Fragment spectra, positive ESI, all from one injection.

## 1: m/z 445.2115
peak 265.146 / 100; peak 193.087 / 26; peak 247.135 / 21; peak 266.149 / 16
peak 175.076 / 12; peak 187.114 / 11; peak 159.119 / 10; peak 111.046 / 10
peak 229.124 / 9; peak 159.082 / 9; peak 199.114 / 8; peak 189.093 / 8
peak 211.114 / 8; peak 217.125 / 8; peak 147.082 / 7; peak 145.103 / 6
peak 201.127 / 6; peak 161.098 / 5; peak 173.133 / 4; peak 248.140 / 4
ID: Tentatively dihydrophaseic acid 4-O-glucoside, CC(C=CC1(O)C2(C)COC1(C)CC(OC1OC(CO)C(O)C(O)C1O)C2)=CC(=O)O or a related isomer (C21H32O10, [M+H]+). Confidence 0.69. Retention time: 2.9 min.
Peaks: 265.146: C15H21O4+; 247.135: C15H19O3+; 229.124: C15H17O2+; 217.125: C14H17O2+; 211.114: C15H15O+; 201.127: C14H17O+; 199.114: C14H15O+; 193.087: C11H13O3+; 189.093: C12H13O2+; 187.114: C13H15O+; 175.076: C11H11O2+; 173.133: C13H17+; 161.098: C11H13O+; 159.119: C12H15+; 159.082: C11H11O+; 147.082: C10H11O+; 145.103: C11H13+; 111.046: C6H7O2+
Candidates for C21H32O10 [M+H]+, with the chance of each: dihydrophaseic acid 4-O-glucoside, CC(C=CC1(O)C2(C)COC1(C)CC(OC1OC(CO)C(O)C(O)C1O)C2)=CC(=O)O (69%); CC1C2(OC3OC(CO)C(O)C(O)C3O)CC34CC(=O)OC3(CC(O)C4C)C1(C)CO2 (9%); not listed (22%)

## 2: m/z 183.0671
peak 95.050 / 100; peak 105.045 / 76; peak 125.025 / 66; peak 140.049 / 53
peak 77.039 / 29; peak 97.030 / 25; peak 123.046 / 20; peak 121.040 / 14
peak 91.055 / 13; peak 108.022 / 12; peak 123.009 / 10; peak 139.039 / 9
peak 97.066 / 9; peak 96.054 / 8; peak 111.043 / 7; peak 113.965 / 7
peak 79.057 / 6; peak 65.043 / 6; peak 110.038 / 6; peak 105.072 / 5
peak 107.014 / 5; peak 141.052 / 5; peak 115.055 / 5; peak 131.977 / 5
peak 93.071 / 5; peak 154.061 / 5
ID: Tentatively Syringaldehyde, COc1cc(C=O)cc(OC)c1O or a related isomer (C9H10O4, [M+H]+). Likely class: Phenols. Confidence 0.61. Retention time: 2.9 min.
Peaks: 139.039: C7H7O3+; 125.025: C6H5O3+; 111.043: C6H7O2+; 105.072: C8H9+; 97.066: C6H9O+; 97.030: C5H5O2+; 95.050: C6H7O+; 93.071: C7H9+; 91.055: C7H7+; 77.039: C6H5+
Candidates for C9H10O4 [M+H]+, with the chance of each: Syringaldehyde, COc1cc(C=O)cc(OC)c1O (37%); not listed (63%)

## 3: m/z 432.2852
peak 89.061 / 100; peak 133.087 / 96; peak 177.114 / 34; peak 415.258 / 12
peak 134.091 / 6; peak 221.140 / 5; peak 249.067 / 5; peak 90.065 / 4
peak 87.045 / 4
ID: [M+NH4]+ of C18H38O10, probably Nonaethylene glycol, OCCOCCOCCOCCOCCOCCOCCOCCOCCO. Confidence 0.87. Retention time: 3.0 min.
Peaks: 415.258: C18H39O10+; 221.140: C10H21O5+ (*CCOCCOCCOCCOCCO); 177.114: C8H17O4+ (*CCOCCOCCOCCO); 133.087: C6H13O3+ (*CCOCCOCCO); 89.061: C4H9O2+ (*CCOCCO); 87.045: C4H7O2+
Candidates for C18H38O10 [M+NH4]+, with the chance of each: Nonaethylene glycol, OCCOCCOCCOCCOCCOCCOCCOCCOCCO (87%); not listed (13%)

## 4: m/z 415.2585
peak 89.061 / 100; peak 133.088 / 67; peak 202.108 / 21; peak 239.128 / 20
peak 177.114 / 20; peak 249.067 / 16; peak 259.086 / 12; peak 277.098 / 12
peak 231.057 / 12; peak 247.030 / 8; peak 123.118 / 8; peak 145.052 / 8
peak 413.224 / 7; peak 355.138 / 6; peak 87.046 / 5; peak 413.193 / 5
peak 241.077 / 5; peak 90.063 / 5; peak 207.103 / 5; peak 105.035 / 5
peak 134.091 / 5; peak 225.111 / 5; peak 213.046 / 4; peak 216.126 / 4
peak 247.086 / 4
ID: [M+H]+ of C18H38O10, probably Nonaethylene glycol, OCCOCCOCCOCCOCCOCCOCCOCCOCCO. Confidence 0.76. Retention time: 3.0 min.
Peaks: 225.111: C12H17O4+; 207.103: C12H15O3+; 177.114: C8H17O4+ (*CCOCCOCCOCCO); 133.088: C6H13O3+ (*CCOCCOCCO); 123.118: C9H15+; 105.035: C7H5O+; 89.061: C4H9O2+ (*CCOCCO); 87.046: C4H7O2+
Candidates for C18H38O10 [M+H]+, with the chance of each: Nonaethylene glycol, OCCOCCOCCOCCOCCOCCOCCOCCOCCO (76%); not listed (24%)

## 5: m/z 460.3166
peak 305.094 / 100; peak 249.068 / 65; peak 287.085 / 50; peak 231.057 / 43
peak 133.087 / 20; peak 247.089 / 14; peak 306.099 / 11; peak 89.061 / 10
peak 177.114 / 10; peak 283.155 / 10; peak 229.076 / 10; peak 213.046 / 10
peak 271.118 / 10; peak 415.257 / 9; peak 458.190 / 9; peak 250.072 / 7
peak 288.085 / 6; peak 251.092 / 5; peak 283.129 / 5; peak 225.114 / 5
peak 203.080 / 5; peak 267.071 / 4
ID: Best ion formula, uncertain: C20H46NO10+. This scan alone may not settle the call. Some main peaks are unassigned, so the spectrum may be mixed. Retention time: 3.0 min.

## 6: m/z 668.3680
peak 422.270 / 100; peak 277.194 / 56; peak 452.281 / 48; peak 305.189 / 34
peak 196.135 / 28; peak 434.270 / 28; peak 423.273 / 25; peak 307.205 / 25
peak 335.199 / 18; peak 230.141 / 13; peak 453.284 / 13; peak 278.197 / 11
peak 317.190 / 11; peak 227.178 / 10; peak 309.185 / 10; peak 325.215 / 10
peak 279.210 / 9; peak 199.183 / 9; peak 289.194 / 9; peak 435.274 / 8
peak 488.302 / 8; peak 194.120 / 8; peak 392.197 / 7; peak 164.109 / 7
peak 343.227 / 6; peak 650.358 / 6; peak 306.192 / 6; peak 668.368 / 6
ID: Ranked ion formulas (unconfirmed): C34H54NO12+ 0.55; C40H50N3O6+ 0.11. Under C34H54NO12+: peaks explained: 650.358 C34H52NO11+, 452.281 C21H42NO9+, 343.227 C22H31O3+, 335.199 C23H27O2+, 325.215 C22H29O2+, 317.190 C23H25O+, 309.185 C21H25O2+, 307.205 C22H27O+, 305.189 C22H25O+, 289.194 C22H25+, 279.210 C21H27+, 277.194 C21H25+, 230.141 C11H20NO4+, 227.178 C17H23+, 196.135 C11H18NO2+, 194.120 C11H16NO2+, 164.109 C10H14NO+. Retention time: 3.0 min.

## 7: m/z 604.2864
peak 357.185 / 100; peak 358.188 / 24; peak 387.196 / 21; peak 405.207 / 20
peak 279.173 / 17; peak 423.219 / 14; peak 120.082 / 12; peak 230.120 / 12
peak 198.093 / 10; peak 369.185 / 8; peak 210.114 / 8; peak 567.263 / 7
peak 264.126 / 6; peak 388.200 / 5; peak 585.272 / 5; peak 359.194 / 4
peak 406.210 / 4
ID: Ranked ion formulas (unconfirmed): C35H42NO8+ 0.26; C30H42N3O10+ 0.19. Retention time: 3.0 min.

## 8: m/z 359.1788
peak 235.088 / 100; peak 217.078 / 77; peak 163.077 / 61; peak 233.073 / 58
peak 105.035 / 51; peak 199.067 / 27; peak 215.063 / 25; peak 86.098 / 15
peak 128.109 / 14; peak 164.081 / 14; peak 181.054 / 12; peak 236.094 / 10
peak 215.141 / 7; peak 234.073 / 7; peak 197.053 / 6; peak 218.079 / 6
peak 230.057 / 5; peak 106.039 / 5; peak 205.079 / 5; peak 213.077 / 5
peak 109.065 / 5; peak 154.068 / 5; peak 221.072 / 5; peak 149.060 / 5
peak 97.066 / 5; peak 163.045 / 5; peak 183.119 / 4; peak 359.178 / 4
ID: Ranked ion formulas (unconfirmed): C14H28N2NaO7+ 0.73. If right, neutral C14H28N2O7, [M+Na]+. Under C14H28N2NaO7+: main product ions: 235.088 C6H16N2NaO6+, 233.073 C6H14N2NaO6+, 217.078 C6H14N2NaO5+, 215.063 C6H12N2NaO5+, 205.079 C5H14N2NaO5+, 197.053 C6H10N2NaO4+, 183.119 C14H15+, 163.077 C10H11O2+, 149.060 C9H9O2+, 128.109 C7H14NO+, 109.065 C7H9O+, 105.035 C7H5O+, 97.066 C6H9O+, 86.098 C5H12N+. Retention time: 3.1 min.

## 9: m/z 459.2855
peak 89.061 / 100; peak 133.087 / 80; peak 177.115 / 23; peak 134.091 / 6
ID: [M+H]+ of C20H42O11, probably decaethylene glycol, OCCOCCOCCOCCOCCOCCOCCOCCOCCOCCO. Confidence 0.90. Retention time: 3.1 min.
Peaks: 177.115: C8H17O4+ (*CCOCCOCCOCCO); 133.087: C6H13O3+ (*CCOCCOCCO); 89.061: C4H9O2+ (*CCOCCO)
Candidates for C20H42O11 [M+H]+, with the chance of each: decaethylene glycol, OCCOCCOCCOCCOCCOCCOCCOCCOCCOCCO (90%); not listed (10%)

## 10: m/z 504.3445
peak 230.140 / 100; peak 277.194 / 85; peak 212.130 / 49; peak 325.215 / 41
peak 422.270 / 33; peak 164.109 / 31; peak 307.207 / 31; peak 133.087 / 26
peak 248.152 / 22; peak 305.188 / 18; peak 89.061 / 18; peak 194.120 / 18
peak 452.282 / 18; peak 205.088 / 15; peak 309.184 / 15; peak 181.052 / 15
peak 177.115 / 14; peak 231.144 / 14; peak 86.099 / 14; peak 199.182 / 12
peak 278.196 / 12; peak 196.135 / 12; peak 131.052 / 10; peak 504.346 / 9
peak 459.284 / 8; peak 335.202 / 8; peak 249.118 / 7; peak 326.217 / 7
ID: Best ion formula, uncertain: C22H50NO11+. This scan alone may not settle the call. Confidence 0.84. Retention time: 3.1 min.
Peaks: 459.284: C20H43O11+; 452.282: C21H42NO9+; 277.194: C21H25+; 248.152: C11H22NO5+; 230.140: C11H20NO4+; 212.130: C11H18NO3+; 205.088: C12H13O3+; 196.135: C11H18NO2+; 194.120: C11H16NO2+; 181.052: C9H9O4+; 164.109: C10H14NO+; 133.087: C6H13O3+; 89.061: C4H9O2+

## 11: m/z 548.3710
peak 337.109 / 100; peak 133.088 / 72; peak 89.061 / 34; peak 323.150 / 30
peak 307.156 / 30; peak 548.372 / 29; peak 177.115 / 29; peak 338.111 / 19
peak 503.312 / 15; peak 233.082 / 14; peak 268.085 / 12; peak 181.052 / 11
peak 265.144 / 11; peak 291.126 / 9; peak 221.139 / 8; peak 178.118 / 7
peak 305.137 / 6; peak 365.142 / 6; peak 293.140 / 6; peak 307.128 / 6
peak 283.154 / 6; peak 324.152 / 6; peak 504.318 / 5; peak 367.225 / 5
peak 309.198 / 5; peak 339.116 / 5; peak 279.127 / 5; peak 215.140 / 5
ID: Best ion formula, uncertain: C24H54NO12+. This scan alone may not settle the call. Retention time: 3.2 min.

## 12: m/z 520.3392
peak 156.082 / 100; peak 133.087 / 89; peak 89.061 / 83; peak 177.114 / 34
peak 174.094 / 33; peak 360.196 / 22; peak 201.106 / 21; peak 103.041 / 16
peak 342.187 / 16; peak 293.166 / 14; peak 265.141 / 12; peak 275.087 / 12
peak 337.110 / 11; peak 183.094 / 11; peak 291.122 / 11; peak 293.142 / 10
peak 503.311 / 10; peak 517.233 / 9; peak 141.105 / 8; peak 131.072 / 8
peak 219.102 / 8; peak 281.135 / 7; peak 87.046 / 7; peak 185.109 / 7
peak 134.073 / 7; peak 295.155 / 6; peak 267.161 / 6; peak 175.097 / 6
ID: Best ion formula, uncertain: C22H50NO12+. Confidence 0.77. Retention time: 3.2 min.
Peaks: 503.311: C22H47O12+; 267.161: C15H23O4+; 265.141: C15H21O4+; 219.102: C13H15O3+; 177.114: C8H17O4+; 156.082: C11H10N+; 133.087: C6H13O3+; 131.072: C6H11O3+; 89.061: C4H9O2+; 87.046: C4H7O2+

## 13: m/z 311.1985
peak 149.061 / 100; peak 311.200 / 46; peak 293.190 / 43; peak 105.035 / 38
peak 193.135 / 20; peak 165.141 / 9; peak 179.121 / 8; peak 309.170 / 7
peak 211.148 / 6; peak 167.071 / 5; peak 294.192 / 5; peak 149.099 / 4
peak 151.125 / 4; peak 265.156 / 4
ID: Best ion formula, uncertain: C16H27N2O4+. Confidence 0.77. Retention time: 3.3 min.
Peaks: 311.200: C16H27N2O4+ (precursor); 265.156: C14H21N2O3+; 193.135: C11H17N2O+; 167.071: C9H11O3+; 165.141: C10H17N2+; 151.125: C9H15N2+; 149.061: C9H9O2+; 105.035: C7H5O+

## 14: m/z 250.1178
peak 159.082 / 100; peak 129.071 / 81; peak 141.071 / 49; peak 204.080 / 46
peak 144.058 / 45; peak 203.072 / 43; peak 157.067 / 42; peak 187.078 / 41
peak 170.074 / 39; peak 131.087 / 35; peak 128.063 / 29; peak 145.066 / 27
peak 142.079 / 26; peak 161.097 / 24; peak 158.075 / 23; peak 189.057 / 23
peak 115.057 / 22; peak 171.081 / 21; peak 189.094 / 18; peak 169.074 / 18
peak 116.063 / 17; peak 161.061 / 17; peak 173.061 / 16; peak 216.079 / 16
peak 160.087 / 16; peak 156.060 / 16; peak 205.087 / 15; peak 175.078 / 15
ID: Best ion formula, uncertain: C14H17O4+. The selected precursor is its M+1 isotope peak. Confidence 0.90. Retention time: 3.3 min.

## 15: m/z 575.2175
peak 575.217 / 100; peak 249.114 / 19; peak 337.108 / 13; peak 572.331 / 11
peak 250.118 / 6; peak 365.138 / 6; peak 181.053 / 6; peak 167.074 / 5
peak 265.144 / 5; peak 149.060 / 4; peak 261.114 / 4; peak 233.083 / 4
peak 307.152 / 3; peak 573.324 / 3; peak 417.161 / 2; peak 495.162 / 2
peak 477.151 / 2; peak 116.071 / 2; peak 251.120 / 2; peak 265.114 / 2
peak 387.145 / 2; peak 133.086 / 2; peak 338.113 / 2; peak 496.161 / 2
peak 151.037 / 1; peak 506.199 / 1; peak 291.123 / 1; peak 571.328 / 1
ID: Likely Lyoniside, COc1cc(C2c3c(cc(OC)c(O)c3OC)CC(CO)C2COC2OCC(O)C(O)C2O)cc(OC)c1O or a close isomer (C27H36O12, [M+Na]+). This scan alone may not settle the call. Confidence 0.77. Retention time: 3.3 min.
Peaks: 575.217: C27H36NaO12+ (precursor); 365.138: C20H22NaO5+; 261.114: C15H17O4+; 249.114: C14H17O4+; 233.083: C13H13O4+; 149.060: C9H9O2+; 133.086: C6H13O3+
Candidates for C27H36O12 [M+Na]+, with the chance of each: Lyoniside, COc1cc(C2c3c(cc(OC)c(O)c3OC)CC(CO)C2COC2OCC(O)C(O)C2O)cc(OC)c1O (35%); not listed (65%)

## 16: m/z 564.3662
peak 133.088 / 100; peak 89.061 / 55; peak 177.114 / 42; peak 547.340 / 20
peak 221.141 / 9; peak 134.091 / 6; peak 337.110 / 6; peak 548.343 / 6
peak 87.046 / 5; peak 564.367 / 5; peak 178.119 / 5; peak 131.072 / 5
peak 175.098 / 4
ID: Tentatively dodecaethylene glycol, OCCOCCOCCOCCOCCOCCOCCOCCOCCOCCOCCOCCO or a related isomer (C24H50O13, [M+NH4]+). This scan alone may not settle the call. Confidence 0.55. Retention time: 3.3 min.
Peaks: 564.367: C24H54NO13+ (precursor); 547.340: C24H51O13+; 177.114: C8H17O4+; 175.098: C8H15O4+; 133.088: C6H13O3+; 89.061: C4H9O2+; 87.046: C4H7O2+
Candidates for C24H50O13 [M+NH4]+, with the chance of each: dodecaethylene glycol, OCCOCCOCCOCCOCCOCCOCCOCCOCCOCCOCCOCCO (38%); not listed (62%)

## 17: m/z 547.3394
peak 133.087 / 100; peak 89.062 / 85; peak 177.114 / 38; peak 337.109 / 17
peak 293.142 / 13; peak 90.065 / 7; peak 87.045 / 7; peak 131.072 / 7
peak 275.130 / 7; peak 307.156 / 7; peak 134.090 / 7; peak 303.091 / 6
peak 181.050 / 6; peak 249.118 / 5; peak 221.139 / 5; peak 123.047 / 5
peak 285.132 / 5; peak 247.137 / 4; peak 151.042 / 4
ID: [M+H]+ of C24H50O13, probably dodecaethylene glycol, OCCOCCOCCOCCOCCOCCOCCOCCOCCOCCOCCOCCO. Likely class: Organooxygen compounds. Confidence 0.75. Retention time: 3.3 min.
Peaks: 303.091: C9H19O11+; 293.142: C16H21O5+; 285.132: C14H21O6+; 275.130: C16H19O4+; 221.139: C10H21O5+ (*CCOCCOCCOCCOCCO); 181.050: C9H9O4+; 177.114: C8H17O4+ (*CCOCCOCCOCCO); 133.087: C6H13O3+ (*CCOCCOCCO); 89.062: C4H9O2+ (*CCOCCO); 87.045: C4H7O2+
Candidates for C24H50O13 [M+H]+, with the chance of each: dodecaethylene glycol, OCCOCCOCCOCCOCCOCCOCCOCCOCCOCCOCCOCCO (75%); not listed (25%)

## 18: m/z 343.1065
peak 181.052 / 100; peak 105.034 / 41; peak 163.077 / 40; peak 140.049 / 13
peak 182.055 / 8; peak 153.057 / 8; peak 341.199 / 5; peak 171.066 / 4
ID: Tentatively COc1cc(C(=O)OCC2OC(O)C(O)C(O)C2O)cc(OC)c1O or a related isomer (C15H20O10, [M+H-H2O]+). Confidence 0.51. Retention time: 3.3 min.
Peaks: 181.052: C9H9O4+; 171.066: C8H11O4+; 163.077: C10H11O2+; 153.057: C8H9O3+; 105.034: C7H5O+
Candidates for C15H20O10 [M+H-H2O]+, with the chance of each: COc1cc(C(=O)OCC2OC(O)C(O)C(O)C2O)cc(OC)c1O (30%); Benzoic acid + 1O, 2MeO, O-Hex, COc1cc(C(=O)OC2OC(CO)C(O)C(O)C2O)cc(OC)c1O (8%); COc1cc(C(=O)OC2C(O)OC(CO)C(O)C2O)cc(OC)c1O (5%); COc1cc(C(=O)OC2C(O)C(O)OC(CO)C2O)cc(OC)c1O (in silico) (4%); not listed (53%)

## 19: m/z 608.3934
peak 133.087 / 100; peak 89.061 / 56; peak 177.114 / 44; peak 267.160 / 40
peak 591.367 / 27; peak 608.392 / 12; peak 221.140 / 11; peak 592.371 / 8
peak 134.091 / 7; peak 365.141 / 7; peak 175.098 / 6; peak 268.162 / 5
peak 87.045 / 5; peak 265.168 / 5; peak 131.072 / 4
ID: Tentatively HO-PEG13-OH, OCCOCCOCCOCCOCCOCCOCCOCCOCCOCCOCCOCCOCCO (C26H54O14, [M+NH4]+). Likely class: Organooxygen compounds. This scan alone may not settle the call. Confidence 0.61. Retention time: 3.4 min.
Peaks: 608.392: C26H58NO14+ (precursor); 267.160: C15H23O4+; 221.140: C10H21O5+; 177.114: C8H17O4+; 175.098: C8H15O4+; 133.087: C6H13O3+; 131.072: C6H11O3+; 89.061: C4H9O2+; 87.045: C4H7O2+
Candidates for C26H54O14 [M+NH4]+, with the chance of each: HO-PEG13-OH, OCCOCCOCCOCCOCCOCCOCCOCCOCCOCCOCCOCCOCCO (61%); not listed (39%)

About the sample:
Source: Homo sapiens
Mass spectrometer: maXis
Preparation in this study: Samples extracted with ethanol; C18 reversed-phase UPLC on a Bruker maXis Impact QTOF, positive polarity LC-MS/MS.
Method: C18 RP-UPLC maXis Impact positive mode
Material: feces
Clinical group: healthy late preterm infant
Keywords: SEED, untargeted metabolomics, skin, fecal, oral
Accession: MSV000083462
